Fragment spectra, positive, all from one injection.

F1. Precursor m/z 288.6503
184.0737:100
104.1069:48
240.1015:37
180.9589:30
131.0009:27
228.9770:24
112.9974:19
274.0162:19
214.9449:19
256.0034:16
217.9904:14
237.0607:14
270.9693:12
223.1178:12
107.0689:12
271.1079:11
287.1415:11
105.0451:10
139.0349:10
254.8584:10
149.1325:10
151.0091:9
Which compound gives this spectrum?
Formula: undetermined. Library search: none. It comes off at 442 s.

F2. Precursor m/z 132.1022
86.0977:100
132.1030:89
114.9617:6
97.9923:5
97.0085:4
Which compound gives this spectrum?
The ion is C6H14NO2+. This scan alone may not settle the call. It comes off at 439 s.

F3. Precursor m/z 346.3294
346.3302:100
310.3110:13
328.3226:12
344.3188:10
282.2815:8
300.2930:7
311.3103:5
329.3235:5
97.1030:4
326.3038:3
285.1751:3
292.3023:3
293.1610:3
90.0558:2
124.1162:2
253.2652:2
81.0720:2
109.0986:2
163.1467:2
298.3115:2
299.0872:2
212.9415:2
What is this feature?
Best ion formula, uncertain: C20H44NO3+. This scan alone may not settle the call. It comes off at 454 s.

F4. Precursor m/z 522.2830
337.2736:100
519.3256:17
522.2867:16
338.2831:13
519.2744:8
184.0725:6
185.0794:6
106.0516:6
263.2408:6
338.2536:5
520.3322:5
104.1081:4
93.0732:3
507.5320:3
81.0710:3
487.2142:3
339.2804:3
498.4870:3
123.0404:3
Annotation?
A weak lead: LPS 18:2, C24H44NO9P, [M+H]+. This scan alone may not settle the call. It comes off at 423 s.
Peak formulas, by exact mass: 337.2736 C21H37O3+ loss of C3H8NO6P; 338.2536 C16H36NO6+ loss of C8H9O3P; 338.2831 C17H41NO3P+ loss of C7H4O6; 522.2867 C24H45NO9P+ (precursor)

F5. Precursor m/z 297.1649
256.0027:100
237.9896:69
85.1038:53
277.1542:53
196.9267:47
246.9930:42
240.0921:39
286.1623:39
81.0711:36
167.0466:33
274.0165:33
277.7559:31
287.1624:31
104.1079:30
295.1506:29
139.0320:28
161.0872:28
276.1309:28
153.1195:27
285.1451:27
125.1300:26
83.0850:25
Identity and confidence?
Small ions: 83.0850 C6H11+. Formula: undetermined. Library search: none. It comes off at 456 s.

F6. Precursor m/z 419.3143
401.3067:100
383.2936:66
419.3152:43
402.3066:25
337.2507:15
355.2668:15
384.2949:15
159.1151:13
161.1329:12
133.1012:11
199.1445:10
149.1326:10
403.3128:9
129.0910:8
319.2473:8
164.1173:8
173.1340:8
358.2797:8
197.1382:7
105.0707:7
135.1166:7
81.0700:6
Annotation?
The ion is C26H43O4+. This scan alone may not settle the call. It comes off at 420 s.
Peak formulas, by exact mass: 81.0700 C6H9+; 105.0707 C8H9+; 129.0910 C7H13O2+; 133.1012 C10H13+; 135.1166 C10H15+; 149.1326 C11H17+; 161.1329 C12H17+; 383.2936 C26H39O2+ loss of 2 H2O; 401.3067 C26H41O3+ loss of H2O; 419.3152 C26H43O4+ (precursor)
Possible structures for C26H42O4 [M+H]+ (probability): 9% CCC1C(=O)C2C3CCC(C(C)CCC(=O)O)C3(C)CCC2C2(C)CCC(O)CC12; 3% CC=C1C(O)C2C(CCC3(C)C(C(C)CCC(=O)O)CCC23)C2(C)CCC(O)CC12; 88% other

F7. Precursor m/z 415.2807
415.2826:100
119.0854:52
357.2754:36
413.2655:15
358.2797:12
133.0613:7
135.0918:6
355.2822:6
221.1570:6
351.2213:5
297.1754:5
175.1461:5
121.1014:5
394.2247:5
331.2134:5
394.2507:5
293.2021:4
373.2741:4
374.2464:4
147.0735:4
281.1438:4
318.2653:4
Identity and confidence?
Best ion formula, uncertain: C24H40NaO4+. It comes off at 417 s.

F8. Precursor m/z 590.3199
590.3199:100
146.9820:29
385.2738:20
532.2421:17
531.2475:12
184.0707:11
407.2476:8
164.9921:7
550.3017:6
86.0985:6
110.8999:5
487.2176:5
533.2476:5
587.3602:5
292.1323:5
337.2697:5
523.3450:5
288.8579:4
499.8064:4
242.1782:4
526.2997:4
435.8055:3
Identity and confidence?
A weak lead: LPC 22:6, C30H50NO7P, [M+Na]+. It comes off at 438 s.
Peak formulas, by exact mass: 146.9820 C2H5NaO4P+; 164.9921 C2H7NaO5P+; 385.2738 C25H37O3+; 523.3450 C29H50NO5P+•; 531.2475 C27H41NaO7P+ loss of C3H9N; 532.2421 C26H40NNaO7P+ loss of C4H10; 550.3017 C28H48NaO7P+•; 590.3199 C30H50NNaO7P+ (precursor)

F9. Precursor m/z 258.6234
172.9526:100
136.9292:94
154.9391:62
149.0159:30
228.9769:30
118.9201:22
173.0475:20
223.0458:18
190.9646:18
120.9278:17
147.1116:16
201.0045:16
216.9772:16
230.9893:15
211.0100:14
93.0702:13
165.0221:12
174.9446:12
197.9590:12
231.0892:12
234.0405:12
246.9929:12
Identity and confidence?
Likely inorganic or metal-containing ion. This scan alone may not settle the call. It comes off at 429 s.

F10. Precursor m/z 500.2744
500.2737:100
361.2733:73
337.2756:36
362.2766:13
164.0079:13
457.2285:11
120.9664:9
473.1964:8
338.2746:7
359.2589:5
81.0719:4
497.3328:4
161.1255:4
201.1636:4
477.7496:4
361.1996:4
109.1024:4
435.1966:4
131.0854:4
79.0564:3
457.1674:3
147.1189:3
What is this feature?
A weak lead: LPE 18:2, C23H44NO7P, [M+Na]+. This scan alone may not settle the call. It comes off at 429 s.
Peak formulas, by exact mass: 131.0854 C10H11+; 164.0079 C2H8NNaO4P+; 201.1636 C15H21+; 337.2756 C21H37O3+ loss of C2H7NNaO4P; 361.2733 C21H38NaO3+ loss of C2H6NO4P; 500.2737 C23H44NNaO7P+ (precursor)

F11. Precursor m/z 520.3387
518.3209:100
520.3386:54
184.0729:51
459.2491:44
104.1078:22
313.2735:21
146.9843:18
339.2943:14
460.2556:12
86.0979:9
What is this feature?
The ion is C26H51NO7P+. This scan alone may not settle the call. It comes off at 454 s.

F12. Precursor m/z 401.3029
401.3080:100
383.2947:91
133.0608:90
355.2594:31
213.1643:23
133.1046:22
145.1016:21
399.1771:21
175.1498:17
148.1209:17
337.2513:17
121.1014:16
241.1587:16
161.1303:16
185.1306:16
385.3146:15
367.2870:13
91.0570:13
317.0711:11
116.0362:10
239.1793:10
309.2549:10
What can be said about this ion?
The ion is C26H41O3+. This scan alone may not settle the call. It comes off at 420 s.

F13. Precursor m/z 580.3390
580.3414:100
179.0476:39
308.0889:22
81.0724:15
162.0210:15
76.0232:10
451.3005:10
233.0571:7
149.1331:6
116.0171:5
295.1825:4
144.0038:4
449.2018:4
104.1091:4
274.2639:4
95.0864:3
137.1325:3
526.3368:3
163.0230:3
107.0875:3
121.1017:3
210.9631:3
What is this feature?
Tentatively CC(C)=CCCC(C)=CCCC(C)=CCCC(C)=CCSCC(NC(=O)CCC(N)C(=O)O)C(=O)NCC(=O)O or a related isomer (C30H49N3O6S, [M+H]+). Likely class: Carboxylic acids and derivatives. It comes off at 446 s.
Peak formulas, by exact mass: 95.0864 C7H11+; 116.0171 C4H6NOS+; 121.1017 C9H13+; 137.1325 C10H17+; 144.0038 C3H2N3O4+; 149.1331 C11H17+; 233.0571 C11H9N2O4+; 308.0889 C13H14N3O6+; 449.2018 C24H33O6S+ loss of C6H17N3; 451.3005 C25H43N2O3S+ loss of C5H7NO3; 580.3414 C30H50N3O6S+ (precursor)
Possible structures for C30H49N3O6S [M+H]+ (probability): 61% CC(C)=CCCC(C)=CCCC(C)=CCCC(C)=CCSCC(NC(=O)CCC(N)C(=O)O)C(=O)NCC(=O)O; 9% CC(C)=CCCC(C)=CCCC(C)=CCCC(C)=CCNC(CCC(=O)NC(CS)C(=O)NCC(=O)O)C(=O)O; 30% other

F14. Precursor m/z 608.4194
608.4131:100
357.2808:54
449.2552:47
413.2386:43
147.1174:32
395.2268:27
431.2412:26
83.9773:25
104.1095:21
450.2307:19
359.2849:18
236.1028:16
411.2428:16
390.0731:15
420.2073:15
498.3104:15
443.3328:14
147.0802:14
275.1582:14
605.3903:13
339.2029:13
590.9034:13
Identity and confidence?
Small ions: 147.1174 C11H15+. Formula: undetermined. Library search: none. It comes off at 417 s.

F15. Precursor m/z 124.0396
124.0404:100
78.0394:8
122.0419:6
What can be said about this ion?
Best ion formula, uncertain: C6H6NO2+. This scan alone may not settle the call. It comes off at 418 s.

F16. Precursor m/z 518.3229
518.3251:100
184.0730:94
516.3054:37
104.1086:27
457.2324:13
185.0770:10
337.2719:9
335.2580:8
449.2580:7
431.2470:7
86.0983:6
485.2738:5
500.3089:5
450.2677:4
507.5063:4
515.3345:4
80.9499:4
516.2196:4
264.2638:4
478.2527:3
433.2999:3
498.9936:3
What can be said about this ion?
A weak lead: LPC 18:3, C26H48NO7P, [M+H]+. This scan alone may not settle the call. It comes off at 421 s.
Peak formulas, by exact mass: 184.0730 C5H15NO4P+; 335.2580 C21H35O3+ loss of C5H14NO4P; 518.3251 C26H49NO7P+ (precursor)

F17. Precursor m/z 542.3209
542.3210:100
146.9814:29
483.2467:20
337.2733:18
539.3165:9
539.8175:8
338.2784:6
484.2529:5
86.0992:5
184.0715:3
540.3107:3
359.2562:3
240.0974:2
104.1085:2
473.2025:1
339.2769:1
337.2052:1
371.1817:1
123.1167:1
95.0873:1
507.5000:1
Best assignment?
Ion C26H50NNaO7P+, likely [M+Na]+ of C26H50NO7P; structure open. It comes off at 430 s.

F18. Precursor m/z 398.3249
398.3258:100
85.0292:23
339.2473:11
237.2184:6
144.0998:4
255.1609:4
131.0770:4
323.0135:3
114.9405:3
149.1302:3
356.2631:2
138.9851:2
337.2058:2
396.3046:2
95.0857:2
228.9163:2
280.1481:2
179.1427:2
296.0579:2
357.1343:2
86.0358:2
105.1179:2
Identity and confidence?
Best ion formula, uncertain: C23H44NO4+. It comes off at 446 s.

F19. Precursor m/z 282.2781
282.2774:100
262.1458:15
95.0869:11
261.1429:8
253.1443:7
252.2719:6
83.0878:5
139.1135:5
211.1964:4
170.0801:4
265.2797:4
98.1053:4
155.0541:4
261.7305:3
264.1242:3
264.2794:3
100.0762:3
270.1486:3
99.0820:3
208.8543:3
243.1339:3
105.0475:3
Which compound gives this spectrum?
Small ions: 100.0762 C5H10NO+. Formula: undetermined. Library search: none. It comes off at 419 s.

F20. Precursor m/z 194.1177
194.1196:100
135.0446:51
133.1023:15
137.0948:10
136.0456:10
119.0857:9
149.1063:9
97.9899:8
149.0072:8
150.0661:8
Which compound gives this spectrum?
Neutral losses: C3H9N to 135.0446, C2H5NO2 to 119.0857. Small ions: 119.0857 C9H11+. Formula candidates: C11H16NO2+ 0.11. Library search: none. It comes off at 428 s.

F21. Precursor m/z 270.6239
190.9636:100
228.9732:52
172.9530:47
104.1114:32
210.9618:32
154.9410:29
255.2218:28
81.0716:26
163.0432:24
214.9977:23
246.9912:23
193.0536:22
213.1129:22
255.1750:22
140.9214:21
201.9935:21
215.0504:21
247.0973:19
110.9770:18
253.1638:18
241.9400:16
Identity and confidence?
Likely inorganic or metal-containing ion. This scan alone may not settle the call. It comes off at 438 s.

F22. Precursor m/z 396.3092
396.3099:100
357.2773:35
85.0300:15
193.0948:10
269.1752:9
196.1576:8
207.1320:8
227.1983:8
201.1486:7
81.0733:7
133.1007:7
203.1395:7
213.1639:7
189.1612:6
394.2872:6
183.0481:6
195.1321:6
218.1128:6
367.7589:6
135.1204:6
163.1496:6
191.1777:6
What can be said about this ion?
Best ion formula, uncertain: C23H42NO4+. This scan alone may not settle the call. It comes off at 417 s.

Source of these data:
Species: Mus musculus
Instrument: maXis
Sample metadata: method: reverse phase C18, ESI positive, maXis Impact HD; antibiotics: none; extract: ethanol-water (9:1); health: SI, NASH, obese; material: feces; time: 11 months; treatment: high-fat diet; strain: C57Bl/6
Data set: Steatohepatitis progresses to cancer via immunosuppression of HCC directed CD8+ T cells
